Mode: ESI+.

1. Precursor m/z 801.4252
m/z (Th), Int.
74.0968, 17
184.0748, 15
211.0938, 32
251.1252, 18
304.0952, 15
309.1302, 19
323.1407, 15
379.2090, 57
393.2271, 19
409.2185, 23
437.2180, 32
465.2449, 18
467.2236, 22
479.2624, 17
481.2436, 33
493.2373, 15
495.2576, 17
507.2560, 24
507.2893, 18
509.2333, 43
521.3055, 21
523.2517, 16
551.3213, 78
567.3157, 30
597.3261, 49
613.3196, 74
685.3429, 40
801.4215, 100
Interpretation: Fragments with one fitting formula: 74.0968 C4H12N+. tR 7.4 min.

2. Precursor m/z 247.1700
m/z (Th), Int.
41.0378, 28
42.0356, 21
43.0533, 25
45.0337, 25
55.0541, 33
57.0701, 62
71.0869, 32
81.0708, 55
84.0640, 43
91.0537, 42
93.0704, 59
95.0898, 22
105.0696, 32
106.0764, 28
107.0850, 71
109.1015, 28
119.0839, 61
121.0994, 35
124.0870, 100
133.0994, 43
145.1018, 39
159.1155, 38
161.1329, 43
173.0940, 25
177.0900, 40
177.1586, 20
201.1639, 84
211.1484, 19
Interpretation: Composition C16H23O2+; not identified further. tR 7.2 min.

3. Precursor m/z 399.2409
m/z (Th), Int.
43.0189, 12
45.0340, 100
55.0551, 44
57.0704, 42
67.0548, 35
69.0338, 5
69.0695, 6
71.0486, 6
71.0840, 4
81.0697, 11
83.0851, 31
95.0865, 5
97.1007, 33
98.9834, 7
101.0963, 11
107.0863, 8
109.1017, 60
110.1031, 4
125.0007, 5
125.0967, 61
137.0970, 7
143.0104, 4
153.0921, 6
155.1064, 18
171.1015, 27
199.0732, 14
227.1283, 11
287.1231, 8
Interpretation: Candidate ion formulas, none certain: C21H35O7+ (90% of fragment height); C22H31N4O3+ (90% of fragment height). Fragments with one fitting formula: 153.0921 C9H13O2+, 137.0970 C9H13O+, 125.0967 C8H13O+, 109.1017 C8H13+, 107.0863 C8H11+, 97.1007 C7H13+, 83.0851 C6H11+, 81.0697 C6H9+, 69.0695 C5H9+, 67.0548 C5H7+, 57.0704 C4H9+, 55.0551 C4H7+, 45.0340 C2H5O+, 43.0189 C2H3O+. tR 7.3 min.

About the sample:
Study design: Pooled quality control sample made from 199 apple fruit samples was analysed by data-dependent iterative MS/MS to support metabolite annotation. Runs differ only in collision energy (20 eV or 40 eV) with five injections each.
Run type: pooled QC
Method: positive ESI, C18, iterative data-dependent MS/MS, collision energy 20 eV
Dataset: Apple Fruit Methanolic Extraction of Metabolites - Data Dependent LC-MSMS
Repository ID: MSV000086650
